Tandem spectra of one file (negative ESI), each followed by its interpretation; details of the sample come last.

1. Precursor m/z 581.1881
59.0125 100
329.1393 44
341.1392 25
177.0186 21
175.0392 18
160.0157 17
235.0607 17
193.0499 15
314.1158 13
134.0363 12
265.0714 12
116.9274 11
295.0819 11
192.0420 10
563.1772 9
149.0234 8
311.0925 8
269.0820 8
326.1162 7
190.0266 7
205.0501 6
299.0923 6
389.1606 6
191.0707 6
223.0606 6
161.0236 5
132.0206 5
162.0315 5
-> Ion C27H33O14-, likely [M-H]- of C27H34O14; structure open. (p = 0.94). Collision energy 27.5.
Fragment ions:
  563.1772 C27H31O13- (H2O lost)
  389.1606 C21H25O7-
  341.1392 C20H21O5-
  329.1393 C19H21O5-
  314.1158 C18H18O5-•
  311.0925 C18H15O5-
  299.0923 C17H15O5-
  295.0819 C14H15O7-
  269.0820 C16H13O4-
  265.0714 C13H13O6-
  235.0607 C12H11O5-
  223.0606 C11H11O5-
  205.0501 C11H9O4-
  193.0499 C10H9O4-
  192.0420 C10H8O4-•
  191.0707 C11H11O3-
  177.0186 C9H5O4-
  175.0392 C10H7O3-
  161.0236 C9H5O3-

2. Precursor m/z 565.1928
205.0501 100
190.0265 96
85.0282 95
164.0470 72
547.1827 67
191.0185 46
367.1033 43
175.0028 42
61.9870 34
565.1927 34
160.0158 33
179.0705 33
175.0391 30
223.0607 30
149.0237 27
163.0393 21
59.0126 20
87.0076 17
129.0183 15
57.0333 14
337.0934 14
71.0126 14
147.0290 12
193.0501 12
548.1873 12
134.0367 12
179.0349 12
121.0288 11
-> Tentative composition C27H33O13-. The call may need more than this one scan. (p = 0.65). Collision energy 27.5.
Fragment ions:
  565.1927 C27H33O13- precursor
  547.1827 C27H31O12- (H2O lost)
  367.1033 C17H19O9-
  337.0934 C16H17O8-
  223.0607 C11H11O5-
  205.0501 C11H9O4-
  193.0501 C10H9O4-
  190.0265 C10H6O4-•
  179.0705 C10H11O3-
  179.0349 C9H7O4-
  164.0470 C9H8O3-•
  163.0393 C9H7O3-
  149.0237 C8H5O3-
  134.0367 C8H6O2-•
  121.0288 C7H5O2-

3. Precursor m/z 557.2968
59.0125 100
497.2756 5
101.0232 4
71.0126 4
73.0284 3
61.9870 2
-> Tentative composition C28H45O11-. The call may need more than this one scan. Collision energy 27.5.

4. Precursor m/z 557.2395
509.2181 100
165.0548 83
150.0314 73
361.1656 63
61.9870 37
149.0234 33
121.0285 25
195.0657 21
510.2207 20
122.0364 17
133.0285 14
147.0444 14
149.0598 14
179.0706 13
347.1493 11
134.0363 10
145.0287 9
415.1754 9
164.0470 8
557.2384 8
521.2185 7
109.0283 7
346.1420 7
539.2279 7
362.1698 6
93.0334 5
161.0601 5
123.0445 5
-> Formula candidates: C31H33N4O6- (score 0.14, explains 89%). Fragments with one fitting formula: 150.0314 C6H4N3O2-, 122.0364 C5H4N3O-. Collision energy 27.5.

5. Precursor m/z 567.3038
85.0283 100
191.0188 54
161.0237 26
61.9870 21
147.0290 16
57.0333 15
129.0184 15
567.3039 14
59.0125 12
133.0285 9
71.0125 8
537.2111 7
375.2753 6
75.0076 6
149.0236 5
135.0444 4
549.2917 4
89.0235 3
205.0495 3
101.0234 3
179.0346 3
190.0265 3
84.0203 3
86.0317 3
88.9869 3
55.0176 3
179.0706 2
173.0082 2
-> Formula candidates: C27H43N4O9- (score 0.09, explains 90%). Collision energy 27.5.

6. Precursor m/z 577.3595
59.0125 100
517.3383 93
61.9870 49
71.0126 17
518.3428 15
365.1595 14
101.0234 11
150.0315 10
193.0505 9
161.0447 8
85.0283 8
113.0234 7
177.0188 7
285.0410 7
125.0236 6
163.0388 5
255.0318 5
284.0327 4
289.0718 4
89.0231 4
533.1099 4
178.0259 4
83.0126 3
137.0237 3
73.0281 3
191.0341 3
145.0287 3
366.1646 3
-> Losses from the precursor: C2H4O2 to 517.3383. Fragments with one fitting formula: 150.0315 C6H4N3O2-. Collision energy 27.5.

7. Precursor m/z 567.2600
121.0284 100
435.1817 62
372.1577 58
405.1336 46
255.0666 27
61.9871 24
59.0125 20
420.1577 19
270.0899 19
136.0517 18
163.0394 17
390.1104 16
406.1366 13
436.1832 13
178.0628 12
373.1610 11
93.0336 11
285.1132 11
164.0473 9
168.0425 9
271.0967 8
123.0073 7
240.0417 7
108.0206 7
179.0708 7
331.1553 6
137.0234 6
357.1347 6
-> Tentative composition C32H39O9-. (p = 0.61). Collision energy 27.5.
Fragment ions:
  435.1817 C26H27O6-
  420.1577 C25H24O6-•
  405.1336 C24H21O6-
  390.1104 C23H18O6-•
  372.1577 C21H24O6-•
  357.1347 C20H21O6-
  331.1553 C19H23O5-
  285.1132 C17H17O4-
  270.0899 C16H14O4-•
  255.0666 C15H11O4-
  179.0708 C10H11O3-
  178.0628 C10H10O3-•
  163.0394 C9H7O3-

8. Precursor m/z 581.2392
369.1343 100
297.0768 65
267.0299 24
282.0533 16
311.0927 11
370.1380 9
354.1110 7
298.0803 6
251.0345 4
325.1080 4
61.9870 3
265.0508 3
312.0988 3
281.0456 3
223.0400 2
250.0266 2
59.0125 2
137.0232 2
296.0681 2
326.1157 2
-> Tentative composition C32H37O10-. (p = 0.62). Collision energy 27.5.
Fragment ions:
  369.1343 C21H21O6-
  311.0927 C18H15O5-
  297.0768 C17H13O5-
  282.0533 C16H10O5-•

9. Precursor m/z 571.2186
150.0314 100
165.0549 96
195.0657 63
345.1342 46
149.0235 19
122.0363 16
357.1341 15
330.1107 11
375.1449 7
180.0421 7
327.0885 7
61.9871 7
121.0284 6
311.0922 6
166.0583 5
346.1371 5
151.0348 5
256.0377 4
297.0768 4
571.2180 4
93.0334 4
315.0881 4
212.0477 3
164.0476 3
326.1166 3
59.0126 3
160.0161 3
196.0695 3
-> Formula candidates: C23H35N6O9S- (score 0.12, explains 97%). Fragments with one fitting formula: 150.0314 C6H4N3O2-, 122.0363 C5H4N3O-. Collision energy 27.5.

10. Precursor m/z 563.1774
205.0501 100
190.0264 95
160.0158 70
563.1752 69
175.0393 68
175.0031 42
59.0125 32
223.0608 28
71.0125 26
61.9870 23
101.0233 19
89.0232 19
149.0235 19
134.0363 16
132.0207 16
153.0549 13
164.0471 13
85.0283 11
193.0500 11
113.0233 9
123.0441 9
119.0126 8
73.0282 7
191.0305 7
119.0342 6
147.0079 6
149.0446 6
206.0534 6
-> Formula candidates: C28H27N4O9- (score 0.08, explains 89%). Collision energy 27.5.

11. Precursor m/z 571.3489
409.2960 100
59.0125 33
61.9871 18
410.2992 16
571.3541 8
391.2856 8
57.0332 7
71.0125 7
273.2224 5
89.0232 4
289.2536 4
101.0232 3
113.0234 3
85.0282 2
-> Tentative composition C30H51O10-. (p = 0.87). Collision energy 27.5.
Fragment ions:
  571.3541 C30H51O10- precursor
  409.2960 C24H41O5-
  391.2856 C24H39O4-
  273.2224 C19H29O-

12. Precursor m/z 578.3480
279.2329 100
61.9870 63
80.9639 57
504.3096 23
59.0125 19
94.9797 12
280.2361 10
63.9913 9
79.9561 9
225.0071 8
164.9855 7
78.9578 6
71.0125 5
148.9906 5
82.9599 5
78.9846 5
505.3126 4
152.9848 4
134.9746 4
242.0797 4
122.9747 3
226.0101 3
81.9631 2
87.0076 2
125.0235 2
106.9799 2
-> Tentative composition C28H53NO9P-. Collision energy 27.5.

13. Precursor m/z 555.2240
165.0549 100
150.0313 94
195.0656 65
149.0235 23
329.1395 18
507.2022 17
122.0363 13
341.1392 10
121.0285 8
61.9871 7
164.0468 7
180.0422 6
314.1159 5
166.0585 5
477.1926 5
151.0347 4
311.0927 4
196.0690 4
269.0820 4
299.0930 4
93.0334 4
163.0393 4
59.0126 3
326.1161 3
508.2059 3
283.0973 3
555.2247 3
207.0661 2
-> Formula candidates: C23H35N6O8S- (score 0.15, explains 96%). Fragments with one fitting formula: 150.0313 C6H4N3O2-, 122.0363 C5H4N3O-. Collision energy 27.5.

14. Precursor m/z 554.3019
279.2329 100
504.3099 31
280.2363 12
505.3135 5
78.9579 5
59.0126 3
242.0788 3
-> Probably LPC 18:2, C26H50NO7P, as [M+Cl]-. (p = 0.71). Collision energy 27.5.
Fragment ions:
  279.2329 C18H31O2-

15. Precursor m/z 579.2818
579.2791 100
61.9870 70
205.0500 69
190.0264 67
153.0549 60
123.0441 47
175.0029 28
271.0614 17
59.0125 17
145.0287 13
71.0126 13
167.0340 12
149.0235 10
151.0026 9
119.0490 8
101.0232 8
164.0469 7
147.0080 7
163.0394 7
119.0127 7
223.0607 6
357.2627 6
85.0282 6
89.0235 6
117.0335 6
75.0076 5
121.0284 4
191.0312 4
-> Composition C30H43O11-; not identified further. (p = 0.98). Collision energy 27.5.
Fragment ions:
  579.2791 C30H43O11- precursor
  271.0614 C15H11O5-
  223.0607 C11H11O5-
  205.0500 C11H9O4-
  190.0264 C10H6O4-•
  163.0394 C9H7O3-
  153.0549 C8H9O3-
  145.0287 C9H5O2-

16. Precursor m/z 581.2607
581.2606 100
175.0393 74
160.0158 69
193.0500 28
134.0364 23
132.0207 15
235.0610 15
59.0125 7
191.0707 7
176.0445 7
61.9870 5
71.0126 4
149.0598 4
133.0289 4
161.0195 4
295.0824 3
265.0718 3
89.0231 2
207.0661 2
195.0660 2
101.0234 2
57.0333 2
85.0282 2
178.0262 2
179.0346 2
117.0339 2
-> Formula candidates: C30H37N4O8- (score 0.10, explains 90%). Collision energy 27.5.

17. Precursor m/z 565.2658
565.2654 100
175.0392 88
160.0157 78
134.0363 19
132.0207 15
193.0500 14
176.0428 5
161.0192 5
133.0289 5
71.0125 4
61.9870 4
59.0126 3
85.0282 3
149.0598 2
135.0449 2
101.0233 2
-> Tentative composition C29H41O11-. The call may need more than this one scan. Collision energy 27.5.

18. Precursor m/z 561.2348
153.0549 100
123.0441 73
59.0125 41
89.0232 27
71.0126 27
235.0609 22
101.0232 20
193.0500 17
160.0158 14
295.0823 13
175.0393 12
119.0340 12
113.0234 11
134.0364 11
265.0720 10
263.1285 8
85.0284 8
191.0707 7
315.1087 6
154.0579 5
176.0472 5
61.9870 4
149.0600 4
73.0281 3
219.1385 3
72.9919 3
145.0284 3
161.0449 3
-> Tentative composition C30H33N4O7-. (p = 0.59). Collision energy 27.5.
Fragment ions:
  295.0823 C14H15O7-
  265.0720 C13H13O6-
  263.1285 C15H19O4-
  235.0609 C12H11O5-
  193.0500 C10H9O4-
  191.0707 C11H11O3-
  176.0472 C8H6N3O2-
  175.0393 C10H7O3-
  134.0364 C6H4N3O-
  123.0441 C5H5N3O-•
  113.0234 C3H3N3O2-•

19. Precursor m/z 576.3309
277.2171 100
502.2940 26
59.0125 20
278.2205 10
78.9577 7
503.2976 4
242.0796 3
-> Ion C28H51NO9P-, likely [M+CH3COO]- of C26H48NO7P; structure open. Class: Glycerophospholipids. (p = 0.85). Collision energy 27.5.
Fragment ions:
  502.2940 C25H45NO7P- (C3H6O2 lost)
  277.2171 C18H29O2-

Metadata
Study organism: Cinnamomum camphora
Mass spectrometer: Q Exactive
Data set: Reference metabolome of Cinnamomum camphora, several tissues, redundant spectra removed
